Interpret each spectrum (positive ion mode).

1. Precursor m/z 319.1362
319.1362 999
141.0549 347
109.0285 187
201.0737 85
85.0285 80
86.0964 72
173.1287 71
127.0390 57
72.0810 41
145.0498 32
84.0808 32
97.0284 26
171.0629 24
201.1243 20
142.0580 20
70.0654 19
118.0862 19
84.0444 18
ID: Small ions: 173.1287 C8H17N2O2+, 141.0549 C7H9O3+, 127.0390 C6H7O3+, 118.0862 C5H12NO2+, 109.0285 C6H5O2+, 97.0284 C5H5O2+, 86.0964 C5H12N+, 85.0285 C4H5O2+, 84.0808 C5H10N+, 84.0444 C4H6NO+, 72.0810 C4H10N+, 70.0654 C4H8N+. No formula scored well. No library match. Elutes at 0.5 min.

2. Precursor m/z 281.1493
281.1492 999 C14H21N2O4+ (precursor)
136.0621 453
101.0597 351 C5H9O2+
120.0809 287 C8H10N+
55.0547 233 C4H7+
163.0865 225 C9H11N2O+
181.0972 174 C9H13N2O2+
84.0808 81 C5H10N+
83.0492 80 C5H7O+
135.0918 79 C8H11N2+
70.0654 72 C4H8N+
81.0336 63 C5H5O+
130.0864 59 C6H12NO2+
182.0809 58 C9H12NO3+
129.1022 57 C6H13N2O+
74.0601 53 C3H8NO+
59.0495 49 C3H7O+
114.1026 46
ID: Composition C14H21N2O4+; not identified further. Another ion of the same compound would help confirm this. Elutes at 0.5 min.

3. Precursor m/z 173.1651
114.0915 999 C6H12NO+
86.0965 739 C5H12N+
131.1181 537 C6H15N2O+
173.1650 442 C9H21N2O+ (precursor)
156.1383 314 C9H18NO+
156.1019 244
72.0810 225 C4H10N+
128.9509 185
91.0542 165 C7H7+
115.0755 165
139.0756 161
97.0648 160
111.0805 157
81.0700 154 C6H9+
109.0649 125
100.1121 112 C6H14N+
100.0757 109 C5H10NO+
128.0707 95
ID: Ion C9H21N2O+, likely [M+H]+ of C9H20N2O; structure open. A better scan would help confirm this. Elutes at 0.5 min.

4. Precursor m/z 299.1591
299.1599 999 C14H23N2O5+ (precursor)
283.1287 293 C13H19N2O5+
128.0708 250 C6H10NO2+
181.0971 210 C9H13N2O2+
152.0567 168
150.0551 166 C8H8NO2+
116.0707 144 C5H10NO2+
70.0653 126 C4H8N+
140.0708 108 C7H10NO2+
101.0597 104 C5H9O2+
55.0547 77 C4H7+
282.1331 74 C14H20NO5+
227.1022 68 C10H15N2O4+
84.0807 66 C5H10N+
69.0338 63 C4H5O+
209.1288 58 C11H17N2O2+
89.0596 57 C4H9O2+
199.1080 55 C9H15N2O3+
ID: Ion formula probably C14H23N2O5+. A better scan would help confirm this. Elutes at 0.5 min.

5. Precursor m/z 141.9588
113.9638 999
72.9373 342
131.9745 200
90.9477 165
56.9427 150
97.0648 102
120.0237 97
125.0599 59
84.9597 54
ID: Likely inorganic or metal-containing ion. Elutes at 0.5 min.

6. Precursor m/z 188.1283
188.1283 999 C9H18NO3+ (precursor)
130.0501 635 C5H8NO3+
170.1175 511 C9H16NO2+
152.1070 458 C9H14NO+
99.0440 398 C5H7O2+
142.0864 331 C7H12NO2+
72.0810 326 C4H10N+
170.0811 243
100.0757 227 C5H10NO+
84.0444 225 C4H6NO+
118.0863 195 C5H12NO2+
109.1013 183 C8H13+
125.0598 177 C7H9O2+
84.0808 158 C5H10N+
86.0601 148 C4H8NO+
128.0708 139 C6H10NO2+
102.0548 135 C4H8NO2+
172.0968 130 C8H14NO3+
ID: Ion formula probably C9H18NO3+. Elutes at 0.5 min.
Chance of each structure for C9H17NO3 [M+H]+: 8-amino-7-oxononanoic acid, CC(N)C(=O)CCCCCC(=O)O, p=14%; Hyacinthacine A4, CC1CCC2C(O)C(O)C(CO)N12, p=7%; not listed, p=79%

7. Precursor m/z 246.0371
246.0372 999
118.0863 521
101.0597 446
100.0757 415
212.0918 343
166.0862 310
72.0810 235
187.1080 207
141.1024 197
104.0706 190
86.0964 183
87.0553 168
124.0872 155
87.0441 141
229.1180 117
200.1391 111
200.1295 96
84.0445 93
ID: Ion formula probably C10H9NNaO5+. Another ion of the same compound would help confirm this. Elutes at 0.5 min.

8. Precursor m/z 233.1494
74.0603 999 C3H8NO+
132.1021 358 C6H14NO2+
187.1444 256 C9H19N2O2+
86.0965 253 C5H12N+
233.1493 153 C10H21N2O4+ (precursor)
193.9303 144
56.0499 97 C3H6N+
215.1389 58 C10H19N2O3+
113.9637 55
101.0709 54 C4H9N2O+
211.9406 53
126.0914 44 C7H12NO+
ID: Ion C10H21N2O4+, likely [M+H]+ of C10H20N2O4; structure open. Likely class: Carboxylic acids and derivatives. Elutes at 0.6 min.
Chance of each structure for C10H20N2O4 [M+H]+: Threonylleucine, CC(C)CC(NC(=O)C(N)C(C)O)C(=O)O, p=30%; Thr-Ile, CCC(C)C(NC(=O)C(N)C(C)O)C(=O)O, p=10%; not listed, p=60%

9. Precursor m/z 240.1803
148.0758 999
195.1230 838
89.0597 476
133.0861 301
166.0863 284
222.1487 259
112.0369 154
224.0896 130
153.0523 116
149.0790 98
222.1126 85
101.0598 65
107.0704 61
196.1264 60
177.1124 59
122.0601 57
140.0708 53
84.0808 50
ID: Composition C10H26NO5+; not identified further. A better scan would help confirm this. Much of the strong signal is not assigned to this ion. Elutes at 0.6 min.

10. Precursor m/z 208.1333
208.1334 999 C12H18NO2+ (precursor)
87.0441 686 C4H7O2+
103.0390 638
108.0808 557 C7H10N+
121.0649 518 C8H9O+
150.0914 400 C9H12NO+
101.0598 365 C5H9O2+
110.0601 316 C6H8NO+
89.0597 285
59.0496 215 C3H7O+
163.0964 210
55.0547 196 C4H7+
103.0754 145 C5H11O2+
77.0598 114 C3H9O2+
137.0461 79
184.9694 73
70.0654 72 C4H8N+
83.0492 67 C5H7O+
ID: Ion formula probably C12H18NO2+. Elutes at 0.6 min.

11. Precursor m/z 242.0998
242.0998 999 C9H17NNaO5+ (precursor)
112.0369 110 C3H7NNaO2+
224.0893 101 C9H15NNaO4+
153.0523 86 C6H10NaO3+
86.0964 36 C5H12N+
197.1289 34
84.0444 26 C4H6NO+
132.1021 17 C6H14NO2+
100.1121 15 C6H14N+
142.0502 14 C6H8NO3+
129.0660 13
225.1231 12
149.0790 10
121.0649 10 C8H9O+
225.1599 9
225.0928 9
70.0654 9 C4H8N+
111.0441 9 C6H7O2+
ID: [M+Na]+ of C9H17NO5, probably pantothenic acid, CC(C)(CO)C(O)C(=O)NCCC(=O)O. Elutes at 0.6 min.
Chance of each structure for C9H17NO5 [M+Na]+: pantothenic acid, CC(C)(CO)C(O)C(=O)NCCC(=O)O, p=79%; not listed, p=21%

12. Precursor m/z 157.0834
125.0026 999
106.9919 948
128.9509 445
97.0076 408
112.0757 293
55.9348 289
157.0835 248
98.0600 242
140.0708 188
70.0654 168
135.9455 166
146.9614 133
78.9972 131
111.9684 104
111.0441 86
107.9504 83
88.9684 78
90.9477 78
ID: Small ions: 112.0757 C6H10NO+, 111.0441 C6H7O2+, 98.0600 C5H8NO+. No formula scored well. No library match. Elutes at 0.6 min.

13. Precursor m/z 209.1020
110.0601 999
87.0440 608 C4H7O2+
103.0389 559 C4H7O3+
101.0597 425 C5H9O2+
108.0807 258
59.0496 251 C3H7O+
89.0597 208 C4H9O2+
163.0964 207 C7H15O4+
55.0547 206 C4H7+
149.0598 169
103.0753 140 C5H11O2+
193.0977 113
192.1018 103
124.0759 102
105.0334 96 C7H5O+
77.0599 93 C3H9O2+
121.0648 89
191.1183 85
ID: Composition C8H17O6+; not identified further. Elutes at 0.6 min.

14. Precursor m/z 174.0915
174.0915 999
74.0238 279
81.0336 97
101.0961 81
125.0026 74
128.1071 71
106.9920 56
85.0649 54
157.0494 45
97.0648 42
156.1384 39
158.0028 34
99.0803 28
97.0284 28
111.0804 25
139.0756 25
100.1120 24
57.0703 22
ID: Composition C11H12NO+; not identified further. A better scan would help confirm this. Elutes at 0.6 min.

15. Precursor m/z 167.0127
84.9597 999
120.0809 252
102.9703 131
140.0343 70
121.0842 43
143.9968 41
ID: Probably not a sample metabolite as such: calcium adduct ion, CaC5H7N2O2+. Elutes at 0.6 min.

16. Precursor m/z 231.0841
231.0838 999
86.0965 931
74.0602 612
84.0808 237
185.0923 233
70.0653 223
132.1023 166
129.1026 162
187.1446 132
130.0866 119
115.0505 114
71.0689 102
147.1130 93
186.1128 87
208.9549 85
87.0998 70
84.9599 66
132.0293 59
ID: Small ions: 115.0505 C4H7N2O2+, 84.0808 C5H10N+, 74.0602 C3H8NO+, 70.0653 C4H8N+. No formula scored well. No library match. Elutes at 0.6 min.

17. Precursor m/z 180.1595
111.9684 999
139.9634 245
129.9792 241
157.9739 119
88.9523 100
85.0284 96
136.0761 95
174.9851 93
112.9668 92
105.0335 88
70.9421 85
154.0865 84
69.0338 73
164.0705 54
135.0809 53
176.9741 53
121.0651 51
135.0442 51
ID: Likely inorganic or metal-containing ion. A better scan would help confirm this. Elutes at 0.7 min.

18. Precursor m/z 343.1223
286.0643 999 C14H12N3O2S+
343.1220 795 C17H19N4O2S+ (precursor)
84.0808 367 C5H10N+
287.0677 156
116.0706 125 C5H10NO2+
86.0965 99 C5H12N+
238.1297 83
70.0655 68 C4H8N+
312.0793 59
197.0931 45
ID: Ion C17H19N4O2S+, likely [M+H]+ of C17H18N4O2S; structure open. Elutes at 0.7 min.
Chance of each structure for C17H18N4O2S [M+H]+: CN1CCN(C2=Nc3ccccc3Nc3sc(C(=O)O)cc32)CC1, p=43%; not listed, p=57%

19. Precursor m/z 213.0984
185.1035 999 C7H13N4O2+
170.0799 340 C6H10N4O2+•
128.0707 130 C6H10NO2+
88.0756 91 C4H10NO+
168.0657 84
186.1069 75
114.0551 74 C5H8NO2+
197.0926 51
ID: Ion formula probably C8H13N4O3+. Elutes at 0.7 min.

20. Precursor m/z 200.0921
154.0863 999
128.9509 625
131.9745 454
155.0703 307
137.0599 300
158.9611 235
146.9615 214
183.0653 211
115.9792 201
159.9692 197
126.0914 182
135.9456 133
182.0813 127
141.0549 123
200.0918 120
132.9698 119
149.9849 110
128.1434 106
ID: Ion formula probably C9H14NO4+. A better scan would help confirm this. Elutes at 0.7 min.

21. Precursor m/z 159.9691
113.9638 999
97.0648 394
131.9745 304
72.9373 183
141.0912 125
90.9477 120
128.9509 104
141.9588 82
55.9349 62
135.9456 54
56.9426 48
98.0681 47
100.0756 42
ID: Likely inorganic or metal-containing ion. Elutes at 0.7 min.

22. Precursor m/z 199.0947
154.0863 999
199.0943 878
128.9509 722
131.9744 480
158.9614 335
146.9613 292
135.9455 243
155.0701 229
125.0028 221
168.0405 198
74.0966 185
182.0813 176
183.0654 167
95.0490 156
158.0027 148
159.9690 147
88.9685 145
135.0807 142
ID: Small ions: 155.0701 C8H11O3+, 154.0863 C8H12NO2+, 95.0490 C6H7O+. No formula scored well. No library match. Elutes at 0.7 min.

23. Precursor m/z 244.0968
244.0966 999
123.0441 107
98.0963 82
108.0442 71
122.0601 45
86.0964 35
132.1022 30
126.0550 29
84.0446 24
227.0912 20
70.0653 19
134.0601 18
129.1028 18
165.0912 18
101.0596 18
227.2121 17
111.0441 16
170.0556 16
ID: Ion formula probably C14H14NO3+. Elutes at 0.7 min.

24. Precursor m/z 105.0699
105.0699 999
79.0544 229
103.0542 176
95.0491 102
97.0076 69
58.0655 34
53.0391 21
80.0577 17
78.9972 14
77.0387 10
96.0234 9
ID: Composition C8H9+; not identified further. A better scan would help confirm this. Elutes at 0.7 min.

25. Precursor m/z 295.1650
295.1650 999 C15H23N2O4+ (precursor)
101.0597 332 C5H9O2+
195.1136 243 C10H15N2O2+
84.0810 236 C5H10N+
130.0868 195 C6H12NO2+
96.0445 149 C5H6NO+
177.1027 144 C10H13N2O+
55.0548 109 C4H7+
272.8806 105
83.0494 91 C5H7O+
250.9338 68
211.8807 61
85.0648 60 C5H9O+
145.1136 58
120.0661 57 C4H10NO3+
81.0337 56 C5H5O+
138.1231 56
51.9377 49
ID: Ion C15H23N2O4+, likely [M+H]+ of C15H22N2O4; structure open. Elutes at 0.7 min.

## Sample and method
Source: Homo sapiens
Acquired on: Q Exactive
Method: positive mode, Q Exactive
Clinical group: schizophrenia
Material: stool
Study: Schizophrenia and aging study
